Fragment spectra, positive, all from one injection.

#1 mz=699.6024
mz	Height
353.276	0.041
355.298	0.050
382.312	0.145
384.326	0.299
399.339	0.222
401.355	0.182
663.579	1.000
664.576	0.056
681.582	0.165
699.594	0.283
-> Ion formula probably C44H79N2O4+. Another ion of the same compound would help confirm this. Estimated probability 0.62. tR 9.1 min.
Peaks:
- m/z 663.579 C44H75N2O2+ loss of 2 H2O
- m/z 401.355 C26H45N2O+
- m/z 399.339 C26H43N2O+
- m/z 384.326 C26H42NO+
- m/z 382.312 C26H40NO+
- m/z 353.276 C20H37N2O3+

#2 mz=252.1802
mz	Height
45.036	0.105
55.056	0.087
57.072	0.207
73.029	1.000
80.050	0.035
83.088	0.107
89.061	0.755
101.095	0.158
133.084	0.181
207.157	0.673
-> [M+NH4]+ of C11H22O5; best candidate, uncertain: 2-[2-(2-butoxyethoxy)ethoxy]ethyl formate, CCCCOCCOCCOCCOC=O. Estimated probability 0.51. tR 9.1 min.
Possible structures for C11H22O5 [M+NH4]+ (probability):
- 0.51 2-[2-(2-butoxyethoxy)ethoxy]ethyl formate, CCCCOCCOCCOCCOC=O
- 0.49 other
Peaks:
- m/z 207.157 C10H23O4+ loss of CH3NO
- m/z 101.095 C6H13O+
- m/z 89.061 C4H9O2+
- m/z 73.029 C3H5O2+
- m/z 55.056 C4H7+

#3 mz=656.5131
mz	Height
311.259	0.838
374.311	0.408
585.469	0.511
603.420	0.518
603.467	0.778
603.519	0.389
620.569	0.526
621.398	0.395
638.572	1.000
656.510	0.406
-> Unknown. tR 9.1 min.

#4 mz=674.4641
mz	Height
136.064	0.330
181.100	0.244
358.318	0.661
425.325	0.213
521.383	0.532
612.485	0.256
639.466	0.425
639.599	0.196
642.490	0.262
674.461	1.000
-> Ion formula probably C37H65NNaO8+. Another ion of the same compound would help confirm this. Estimated probability 0.82. tR 9.1 min.

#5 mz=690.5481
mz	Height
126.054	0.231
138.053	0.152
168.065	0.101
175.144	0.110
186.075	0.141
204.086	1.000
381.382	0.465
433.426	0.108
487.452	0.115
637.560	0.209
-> Ion formula probably C38H76NO9+. Another ion of the same compound would help confirm this. Estimated probability 0.65. tR 9.1 min.
Peaks:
- m/z 204.086 C8H14NO5+
- m/z 186.075 C8H12NO4+
- m/z 168.065 C8H10NO3+
- m/z 126.054 C6H8NO2+

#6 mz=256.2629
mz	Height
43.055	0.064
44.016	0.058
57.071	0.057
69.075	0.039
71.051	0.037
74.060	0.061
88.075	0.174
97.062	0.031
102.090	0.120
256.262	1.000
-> C16H34NO+; most likely C16H33NO as [M+H]+. No structure assigned. Estimated probability 0.71. tR 9.1 min.
Peaks:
- m/z 256.262 C16H34NO+ (precursor)
- m/z 102.090 C5H12NO+
- m/z 88.075 C4H10NO+
- m/z 74.060 C3H8NO+
- m/z 71.051 C4H7O+
- m/z 57.071 C4H9+
- m/z 43.055 C3H7+

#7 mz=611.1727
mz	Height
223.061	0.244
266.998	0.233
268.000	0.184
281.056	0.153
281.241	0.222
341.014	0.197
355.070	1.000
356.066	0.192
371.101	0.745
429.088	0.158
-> Reads as siloxane background ion. Estimated probability 0.95. tR 9.1 min.

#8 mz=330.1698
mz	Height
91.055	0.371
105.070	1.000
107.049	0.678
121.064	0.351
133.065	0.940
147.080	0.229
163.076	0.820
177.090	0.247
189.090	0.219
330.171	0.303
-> [M+NH4]+ of C19H20O4; a weak lead is c1cc(OCC2CO2)ccc1Cc1ccc(OCC2CO2)cc1 or something close to it. Estimated probability 0.56. tR 9.1 min.
Possible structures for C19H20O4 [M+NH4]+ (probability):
- 0.30 c1cc(OCC2CO2)ccc1Cc1ccc(OCC2CO2)cc1
- 0.12 c1ccc(OCC2CO2)c(Cc2ccccc2OCC2CO2)c1
- 0.07 c1ccc(OCC2CO2)c(Cc2ccc(OCC3CO3)cc2)c1
- 0.51 other
Peaks:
- m/z 330.171 C19H24NO4+ (precursor)
- m/z 189.090 C12H13O2+
- m/z 177.090 C11H13O2+
- m/z 163.076 C10H11O2+
- m/z 147.080 C10H11O+
- m/z 133.065 C9H9O+
- m/z 121.064 C8H9O+
- m/z 107.049 C7H7O+
- m/z 105.070 C8H9+
- m/z 91.055 C7H7+

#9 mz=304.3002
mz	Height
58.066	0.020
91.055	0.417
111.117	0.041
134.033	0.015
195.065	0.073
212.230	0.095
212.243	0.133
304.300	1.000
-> [M]+ of C21H38N: Benzododecinium, CCCCCCCCCCCC[N+](C)(C)Cc1ccccc1, or an isomer much like it. Likely class: Benzene and substituted derivatives. This scan alone may not settle the call. Estimated probability 0.90. tR 9.1 min.
Possible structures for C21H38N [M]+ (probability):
- 0.90 Benzododecinium, CCCCCCCCCCCC[N+](C)(C)Cc1ccccc1
- 0.10 other
Peaks:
- m/z 304.300 C21H38N+ (precursor)
- m/z 111.117 C8H15+
- m/z 91.055 C7H7+
- m/z 58.066 C3H8N+

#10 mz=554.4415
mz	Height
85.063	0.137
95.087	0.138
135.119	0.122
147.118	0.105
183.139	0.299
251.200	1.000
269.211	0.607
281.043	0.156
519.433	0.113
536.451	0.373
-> Ion formula probably C32H60NO6+. Estimated probability 0.81. tR 9.1 min.
Peaks:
- m/z 269.211 C16H29O3+
- m/z 251.200 C16H27O2+
- m/z 183.139 C11H19O2+
- m/z 147.118 C11H15+
- m/z 95.087 C7H11+
- m/z 85.063 C5H9O+

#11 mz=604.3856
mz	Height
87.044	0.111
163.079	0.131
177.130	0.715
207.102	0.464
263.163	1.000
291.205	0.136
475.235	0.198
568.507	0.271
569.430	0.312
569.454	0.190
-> [M+NH4]+ of C34H50O8; a weak lead is Cc1cc(CCC(=O)OCCOCCOCCOC(=O)CCc2cc(C)c(O)c(C(C)(C)C)c2)cc(C(C)(C)C)c1O or something close to it. Likely class: Benzene and substituted derivatives. Estimated probability 0.58. tR 9.1 min.
Possible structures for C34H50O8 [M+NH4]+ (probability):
- 0.31 Cc1cc(CCC(=O)OCCOCCOCCOC(=O)CCc2cc(C)c(O)c(C(C)(C)C)c2)cc(C(C)(C)C)c1O
- 0.69 other
Peaks:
- m/z 475.235 C26H35O8+
- m/z 263.163 C16H23O3+
- m/z 207.102 C12H15O3+
- m/z 87.044 C4H7O2+

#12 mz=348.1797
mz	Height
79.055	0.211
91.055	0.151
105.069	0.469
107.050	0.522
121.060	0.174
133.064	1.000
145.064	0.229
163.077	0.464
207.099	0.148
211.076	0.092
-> C19H26NO5+; most likely C19H22O5 as [M+NH4]+. No structure assigned. Estimated probability 0.74. tR 9.2 min.
Possible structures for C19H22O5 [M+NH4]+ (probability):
- 0.14 OCC(O)COc1ccc(Cc2ccc(OCC3CO3)cc2)cc1
- 0.06 OCC(O)COc1ccccc1Cc1ccccc1OCC1CO1
- 0.05 OCC(O)COc1ccccc1Cc1ccc(OCC2CO2)cc1
- 0.75 other
Peaks:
- m/z 207.099 C12H15O3+
- m/z 145.064 C10H9O+
- m/z 133.064 C9H9O+
- m/z 107.050 C7H7O+
- m/z 105.069 C8H9+
- m/z 91.055 C7H7+
- m/z 79.055 C6H7+

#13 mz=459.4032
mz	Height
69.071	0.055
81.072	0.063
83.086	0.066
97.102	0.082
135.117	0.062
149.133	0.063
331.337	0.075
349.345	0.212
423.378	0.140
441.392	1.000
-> Probably MG 24:0;O, C27H54O5, as [M+H]+. Estimated probability 0.70. tR 9.2 min.
Peaks:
- m/z 441.392 C27H53O4+ loss of H2O
- m/z 349.345 C24H45O+
- m/z 331.337 C24H43+
- m/z 149.133 C11H17+
- m/z 135.117 C10H15+
- m/z 97.102 C7H13+
- m/z 83.086 C6H11+
- m/z 81.072 C6H9+
- m/z 69.071 C5H9+

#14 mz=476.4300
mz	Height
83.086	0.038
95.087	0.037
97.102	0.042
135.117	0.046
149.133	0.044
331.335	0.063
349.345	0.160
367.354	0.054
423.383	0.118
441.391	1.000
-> Probably MG 24:0;O, C27H54O5, as [M+NH4]+. Estimated probability 0.75. tR 9.2 min.
Peaks:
- m/z 441.391 C27H53O4+ loss of H2O + NH3
- m/z 423.383 C27H51O3+ loss of 2 H2O + NH3
- m/z 367.354 C24H47O2+
- m/z 349.345 C24H45O+
- m/z 331.335 C24H43+
- m/z 149.133 C11H17+
- m/z 135.117 C10H15+
- m/z 97.102 C7H13+

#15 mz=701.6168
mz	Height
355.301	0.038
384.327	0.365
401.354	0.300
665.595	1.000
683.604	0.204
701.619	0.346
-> [M+H]+ of C44H80N2O4; a weak lead is CCCCCCC(O)CCCCCCCCCCC(=O)NCc1cccc(CNC(=O)CCCCCCCCCCC(O)CCCCCC)c1 or something close to it. Likely class: Fatty Acyls. Estimated probability 0.55. tR 9.2 min.
Possible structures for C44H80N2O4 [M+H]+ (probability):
- 0.55 CCCCCCC(O)CCCCCCCCCCC(=O)NCc1cccc(CNC(=O)CCCCCCCCCCC(O)CCCCCC)c1
- 0.05 CCCCCCC(O)CCCCCCCCCCC(=O)NCc1ccc(CNC(=O)CCCCCCCCCCC(O)CCCCCC)cc1
- 0.40 other
Peaks:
- m/z 701.619 C44H81N2O4+ (precursor)
- m/z 683.604 C44H79N2O3+ loss of H2O
- m/z 665.595 C44H77N2O2+ loss of 2 H2O
- m/z 401.354 C26H45N2O+
- m/z 384.327 C26H42NO+

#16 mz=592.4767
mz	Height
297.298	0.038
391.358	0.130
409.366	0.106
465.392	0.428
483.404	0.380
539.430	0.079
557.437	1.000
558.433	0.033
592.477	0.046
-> [M+NH4]+ of C32H62O8; a weak lead is bis[(2S)-2,3-dihydroxypropyl] hexacosanedioate, O=C(CCCCCCCCCCCCCCCCCCCCCCCCC(=O)OCC(O)CO)OCC(O)CO or something close to it. Estimated probability 0.51. tR 9.2 min.
Possible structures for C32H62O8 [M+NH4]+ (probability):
- 0.51 bis[(2S)-2,3-dihydroxypropyl] hexacosanedioate, O=C(CCCCCCCCCCCCCCCCCCCCCCCCC(=O)OCC(O)CO)OCC(O)CO
- 0.03 O=C(CCCCCCCCCCCCCCCCCCCCCCCCC(=O)OC(CO)CO)OC(CO)CO (in silico)
- 0.46 other
Peaks:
- m/z 592.477 C32H66NO8+ (precursor)
- m/z 557.437 C32H61O7+ loss of H2O + NH3
- m/z 539.430 C32H59O6+ loss of 2 H2O + NH3
- m/z 483.404 C29H55O5+
- m/z 465.392 C29H53O4+

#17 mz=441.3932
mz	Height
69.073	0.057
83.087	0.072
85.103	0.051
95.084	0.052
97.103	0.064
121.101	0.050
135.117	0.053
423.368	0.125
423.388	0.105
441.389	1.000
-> Composition C27H53O4+; not identified further. Estimated probability 0.98. tR 9.2 min.
Peaks:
- m/z 441.389 C27H53O4+ (precursor)
- m/z 423.388 C27H51O3+ loss of H2O
- m/z 135.117 C10H15+
- m/z 121.101 C9H13+
- m/z 97.103 C7H13+
- m/z 95.084 C7H11+
- m/z 83.087 C6H11+

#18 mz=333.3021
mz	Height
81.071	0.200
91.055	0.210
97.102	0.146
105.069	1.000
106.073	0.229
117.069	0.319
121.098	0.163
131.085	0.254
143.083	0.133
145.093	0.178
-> Candidate ion formulas, none certain: C19H41O4+ (score 0.17, explains 56%). Small ions: 97.102 C7H13+, 81.071 C6H9+. tR 9.2 min.

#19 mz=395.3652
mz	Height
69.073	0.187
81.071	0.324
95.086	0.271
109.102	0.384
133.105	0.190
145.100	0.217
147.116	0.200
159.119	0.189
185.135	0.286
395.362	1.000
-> Composition C29H47+; not identified further. This scan alone may not settle the call. tR 9.2 min.

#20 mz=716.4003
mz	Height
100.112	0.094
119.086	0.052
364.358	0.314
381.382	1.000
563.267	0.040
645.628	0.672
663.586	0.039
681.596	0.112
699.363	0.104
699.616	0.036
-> Small ions: 119.086 C9H11+, 100.112 C6H14N+. tR 9.2 min.

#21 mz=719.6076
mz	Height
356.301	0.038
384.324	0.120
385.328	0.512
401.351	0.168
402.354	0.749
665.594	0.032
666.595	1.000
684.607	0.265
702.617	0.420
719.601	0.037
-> Ion formula probably C42H84KN2O4+. Another ion of the same compound would help confirm this. tR 9.2 min.

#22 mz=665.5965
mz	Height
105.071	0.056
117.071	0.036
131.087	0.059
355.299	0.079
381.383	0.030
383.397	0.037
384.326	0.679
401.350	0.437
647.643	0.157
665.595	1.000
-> Ion formula probably C44H77N2O2+. Estimated probability 0.54. tR 9.3 min.
Possible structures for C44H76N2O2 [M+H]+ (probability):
- 0.34 CCCCCCCCC=CCCCCCCCC(=O)NCc1cccc(CNC(=O)CCCCCCCC=CCCCCCCCC)c1
- 0.04 CCCCCCCCC=CCCCCCCCC(=O)NCc1ccc(CNC(=O)CCCCCCCC=CCCCCCCCC)cc1
- 0.62 other
Peaks:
- m/z 665.595 C44H77N2O2+ (precursor)
- m/z 401.350 C26H45N2O+
- m/z 384.326 C26H42NO+
- m/z 383.397 C24H51N2O+
- m/z 381.383 C24H49N2O+
- m/z 355.299 C25H39O+
- m/z 131.087 C10H11+
- m/z 117.071 C9H9+
- m/z 105.071 C8H9+

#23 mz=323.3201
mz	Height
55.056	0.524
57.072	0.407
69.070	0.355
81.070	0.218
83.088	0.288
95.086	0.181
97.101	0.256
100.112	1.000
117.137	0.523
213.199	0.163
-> Small ions: 117.137 C6H17N2+, 100.112 C6H14N+, 97.101 C7H13+, 95.086 C7H11+, 81.070 C6H9+, 69.070 C5H9+. tR 9.3 min.

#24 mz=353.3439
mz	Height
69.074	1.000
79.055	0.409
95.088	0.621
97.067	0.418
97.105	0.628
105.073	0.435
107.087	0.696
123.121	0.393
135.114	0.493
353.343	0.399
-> Small ions: 107.087 C8H11+, 79.055 C6H7+. tR 9.3 min.

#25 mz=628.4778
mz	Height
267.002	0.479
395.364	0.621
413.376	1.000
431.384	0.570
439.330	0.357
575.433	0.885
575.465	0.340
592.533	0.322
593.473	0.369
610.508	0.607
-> Ion formula probably C35H66NO8+. tR 9.3 min.

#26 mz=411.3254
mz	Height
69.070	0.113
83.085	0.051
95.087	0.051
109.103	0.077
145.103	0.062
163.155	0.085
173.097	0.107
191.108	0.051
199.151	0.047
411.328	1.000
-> Ion formula probably C28H43O2+. Estimated probability 0.58. tR 9.3 min.
Peaks:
- m/z 411.328 C28H43O2+ (precursor)
- m/z 191.108 C12H15O2+
- m/z 173.097 C12H13O+
- m/z 145.103 C11H13+
- m/z 109.103 C8H13+
- m/z 95.087 C7H11+
- m/z 83.085 C6H11+
- m/z 69.070 C5H9+

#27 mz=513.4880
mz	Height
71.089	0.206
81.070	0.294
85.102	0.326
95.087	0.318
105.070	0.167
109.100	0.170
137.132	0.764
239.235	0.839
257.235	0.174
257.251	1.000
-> Composition C32H65O4+; not identified further. Estimated probability 1.00. tR 9.3 min.
Peaks:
- m/z 239.235 C16H31O+
- m/z 137.132 C10H17+
- m/z 109.100 C8H13+
- m/z 105.070 C8H9+
- m/z 85.102 C6H13+
- m/z 81.070 C6H9+

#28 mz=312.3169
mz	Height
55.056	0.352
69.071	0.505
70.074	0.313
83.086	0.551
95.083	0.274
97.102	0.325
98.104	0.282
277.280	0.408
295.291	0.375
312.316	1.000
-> Mass differences fit NH3 to 295.291, H2O + NH3 to 277.280. Small ions: 97.102 C7H13+, 83.086 C6H11+, 69.071 C5H9+, 55.056 C4H7+. tR 9.3 min.

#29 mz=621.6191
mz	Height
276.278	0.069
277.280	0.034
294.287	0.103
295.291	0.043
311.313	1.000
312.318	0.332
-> Ion formula probably C40H79N2O2+. The selected precursor is its M+2 isotope peak. tR 9.3 min.

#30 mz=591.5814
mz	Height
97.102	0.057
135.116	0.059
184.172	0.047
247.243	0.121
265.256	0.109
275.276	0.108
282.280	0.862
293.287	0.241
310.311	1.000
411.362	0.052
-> Ion formula probably C38H75N2O2+. Estimated probability 0.68. tR 9.3 min.
Peaks:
- m/z 310.311 C20H40NO+
- m/z 293.287 C20H37O+
- m/z 282.280 C18H36NO+
- m/z 275.276 C20H35+
- m/z 247.243 C18H31+
- m/z 135.116 C10H15+
- m/z 97.102 C7H13+

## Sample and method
Source given for the study: unidentified soil organisms
Mass spectrometer: TripleTOF 5600
Material: soil
Method: positive mode, TripleTOF 5600
Study: Nitrogen deposition soil samples
MassIVE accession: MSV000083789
